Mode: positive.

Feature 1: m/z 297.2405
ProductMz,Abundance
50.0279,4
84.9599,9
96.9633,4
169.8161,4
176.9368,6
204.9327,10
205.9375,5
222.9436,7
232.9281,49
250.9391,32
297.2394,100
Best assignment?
Likely inorganic or metal-containing ion. Retention time: 356 s.

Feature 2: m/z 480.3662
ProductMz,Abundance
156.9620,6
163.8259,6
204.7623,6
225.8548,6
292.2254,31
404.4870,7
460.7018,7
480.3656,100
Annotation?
Ion formula C26H51NNaO5+; adduct and structure open. This ion alone may not settle the call. Retention time: 364 s.

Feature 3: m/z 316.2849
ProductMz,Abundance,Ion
87.0441,98,C4H7O2+
88.0757,8,C4H10NO+
91.9076,5,
109.0189,5,
135.9395,6,
215.9576,6,
256.2633,62,C16H34NO+ (C2H4O2 lost)
316.2843,100,C18H38NO3+ precursor
Which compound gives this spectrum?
C18H38NO3+; most likely C18H37NO3 as [M+H]+. No structure assigned. Retention time: 372 s.
Possible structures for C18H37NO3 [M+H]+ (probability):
2-[dodecyl(2-hydroxyethyl)amino]ethyl acetate, CCCCCCCCCCCCN(CCO)CCOC(C)=O (0.51)
other (0.49)

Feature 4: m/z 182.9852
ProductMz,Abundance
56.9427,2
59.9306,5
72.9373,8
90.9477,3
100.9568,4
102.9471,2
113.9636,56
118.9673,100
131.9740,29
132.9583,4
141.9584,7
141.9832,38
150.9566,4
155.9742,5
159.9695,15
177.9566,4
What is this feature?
Likely inorganic or metal-containing ion. Retention time: 375 s.

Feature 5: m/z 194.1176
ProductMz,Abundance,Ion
58.0655,17,C3H8N+ (C8H8O2 lost)
70.9422,1,
107.0489,2,
111.9684,6,
129.9785,4,
131.8691,1,
135.0439,53,C8H7O2+ (C3H9N lost)
194.1174,100,C11H16NO2+ precursor
Which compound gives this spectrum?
Tentatively (4-carboxyphenyl)methyl-trimethylazanium, C[N+](C)(C)Cc1ccc(C(=O)O)cc1 (C11H16NO2, [M]+). Retention time: 380 s.
Possible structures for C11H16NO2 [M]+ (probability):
(4-carboxyphenyl)methyl-trimethylazanium, C[N+](C)(C)Cc1ccc(C(=O)O)cc1 (0.58)
(3-carboxyphenyl)methyl-trimethylazanium, C[N+](C)(C)Cc1cccc(C(=O)O)c1 (0.06)
other (0.36)

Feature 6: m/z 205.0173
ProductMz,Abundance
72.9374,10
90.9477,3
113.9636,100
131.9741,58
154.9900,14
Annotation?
Likely inorganic or metal-containing ion. Retention time: 385 s.

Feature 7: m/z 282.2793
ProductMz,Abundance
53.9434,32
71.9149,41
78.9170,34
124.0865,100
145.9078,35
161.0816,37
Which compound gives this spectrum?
Tentative composition C18H36NO+. Some main peaks are unassigned, so the spectrum may be mixed. Retention time: 415 s.

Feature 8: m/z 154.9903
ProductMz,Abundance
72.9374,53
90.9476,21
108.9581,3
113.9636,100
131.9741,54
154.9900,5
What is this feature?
Likely inorganic or metal-containing ion. Retention time: 416 s.

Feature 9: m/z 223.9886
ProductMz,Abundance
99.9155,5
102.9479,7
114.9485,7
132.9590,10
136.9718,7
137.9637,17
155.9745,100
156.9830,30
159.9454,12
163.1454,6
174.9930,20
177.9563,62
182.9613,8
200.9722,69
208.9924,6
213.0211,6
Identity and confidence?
Likely inorganic or metal-containing ion. Retention time: 426 s.

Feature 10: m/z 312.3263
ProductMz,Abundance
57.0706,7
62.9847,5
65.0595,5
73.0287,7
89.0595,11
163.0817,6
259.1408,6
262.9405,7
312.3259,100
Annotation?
Tentative composition C20H42NO+. Retention time: 439 s.

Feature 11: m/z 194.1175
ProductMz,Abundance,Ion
58.0656,17,C3H8N+ (C8H8O2 lost)
60.8974,2,
62.9344,1,
107.0490,3,C7H7O+ (C4H9NO lost)
122.0719,2,
135.0439,56,C8H7O2+ (C3H9N lost)
149.0601,2,
174.0229,2,
194.1173,100,C11H16NO2+ precursor
What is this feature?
Tentatively (4-carboxyphenyl)methyl-trimethylazanium, C[N+](C)(C)Cc1ccc(C(=O)O)cc1 (C11H16NO2, [M]+). Retention time: 442 s.
Possible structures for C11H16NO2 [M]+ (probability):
(4-carboxyphenyl)methyl-trimethylazanium, C[N+](C)(C)Cc1ccc(C(=O)O)cc1 (0.58)
(3-carboxyphenyl)methyl-trimethylazanium, C[N+](C)(C)Cc1cccc(C(=O)O)c1 (0.06)
other (0.36)

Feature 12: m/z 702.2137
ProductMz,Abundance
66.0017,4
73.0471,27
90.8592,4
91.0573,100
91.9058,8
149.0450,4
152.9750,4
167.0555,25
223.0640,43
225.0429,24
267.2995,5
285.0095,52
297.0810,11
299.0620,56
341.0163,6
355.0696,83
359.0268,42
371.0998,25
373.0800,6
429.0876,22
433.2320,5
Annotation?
Likely siloxane background ion. Retention time: 443 s.

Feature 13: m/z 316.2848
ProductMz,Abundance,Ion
87.0441,87,C4H7O2+
88.0757,8,C4H10NO+
102.0912,6,C5H12NO+
119.9416,4,
239.2051,5,
256.2636,48,C16H34NO+ (C2H4O2 lost)
316.2841,100,C18H38NO3+ precursor
What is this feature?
C18H38NO3+; most likely C18H37NO3 as [M+H]+. No structure assigned. Retention time: 444 s.
Possible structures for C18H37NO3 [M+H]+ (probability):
2-[dodecyl(2-hydroxyethyl)amino]ethyl acetate, CCCCCCCCCCCCN(CCO)CCOC(C)=O (0.52)
other (0.48)

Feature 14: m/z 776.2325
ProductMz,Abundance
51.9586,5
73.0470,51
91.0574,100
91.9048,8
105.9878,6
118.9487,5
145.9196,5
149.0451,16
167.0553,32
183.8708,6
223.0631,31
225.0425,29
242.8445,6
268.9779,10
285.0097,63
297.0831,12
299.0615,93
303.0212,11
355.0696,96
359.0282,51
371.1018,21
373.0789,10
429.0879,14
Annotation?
Likely siloxane background ion. Retention time: 457 s.

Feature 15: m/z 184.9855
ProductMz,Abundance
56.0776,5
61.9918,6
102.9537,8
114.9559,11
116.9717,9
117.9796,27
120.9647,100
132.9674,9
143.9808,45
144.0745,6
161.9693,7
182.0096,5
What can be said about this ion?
Likely inorganic or metal-containing ion. Retention time: 461 s.

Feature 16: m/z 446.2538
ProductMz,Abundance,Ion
91.9047,10,
107.0852,6,C8H11+
119.0854,100,C9H11+
135.0801,28,C9H11O+
214.2630,6,
429.9595,7,
Annotation?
C25H36NO6+; most likely C25H32O6 as [M+NH4]+. No structure assigned. Retention time: 474 s.
Possible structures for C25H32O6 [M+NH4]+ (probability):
Cc1ccc(C2OC(C(O)CO)C3OC(c4ccc(C)c(C)c4)OC(C)C3O2)cc1C (0.13)
Cc1ccc(C2OC3COC(c4ccc(C(C)C)cc4)OC3C(C(O)CO)O2)cc1C (0.09)
Cc1ccc(C2OCC3OC(c4ccc(C(C)C)cc4)OC(C(O)CO)C3O2)cc1C (0.05)
other (0.73)

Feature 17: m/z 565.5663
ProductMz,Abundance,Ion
281.2949,29,C18H37N2+
282.2789,100,C18H36NO+
299.3051,21,C18H39N2O+
309.3262,29,C20H41N2+
310.3101,94,C20H40NO+
327.3366,23,C20H43N2O+
565.5665,11,C36H73N2O2+ precursor
Best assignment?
Likely N-[2-(hexadecanoylamino)ethyl]octadecanamide, CCCCCCCCCCCCCCCCCC(=O)NCCNC(=O)CCCCCCCCCCCCCCC or a close isomer (C36H72N2O2, [M+H]+). Likely class: Fatty Acyls. Retention time: 477 s.
Possible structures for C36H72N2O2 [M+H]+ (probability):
N-[2-(hexadecanoylamino)ethyl]octadecanamide, CCCCCCCCCCCCCCCCCC(=O)NCCNC(=O)CCCCCCCCCCCCCCC (0.73)
other (0.27)

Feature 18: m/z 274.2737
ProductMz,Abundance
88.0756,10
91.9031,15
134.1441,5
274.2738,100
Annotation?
Tentative composition C16H36NO2+. Retention time: 501 s.

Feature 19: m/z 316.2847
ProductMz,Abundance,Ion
59.0229,5,
87.0440,69,C4H7O2+
88.0753,7,C4H10NO+
102.0913,8,C5H12NO+
153.9115,6,
163.9728,6,
256.2637,68,C16H34NO+ (C2H4O2 lost)
316.2836,100,C18H38NO3+ precursor
Identity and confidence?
Tentatively 2-[dodecyl(2-hydroxyethyl)amino]ethyl acetate, CCCCCCCCCCCCN(CCO)CCOC(C)=O or a related isomer (C18H37NO3, [M+H]+). Retention time: 514 s.
Possible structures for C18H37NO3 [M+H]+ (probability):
2-[dodecyl(2-hydroxyethyl)amino]ethyl acetate, CCCCCCCCCCCCN(CCO)CCOC(C)=O (0.35)
other (0.65)

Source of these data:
Instrument: Q Exactive
Drug class: beta-lactam
Treatment: Amoxicillin
Material: drug tablet or capsule
Extract: methanol-water (1:1)
Method: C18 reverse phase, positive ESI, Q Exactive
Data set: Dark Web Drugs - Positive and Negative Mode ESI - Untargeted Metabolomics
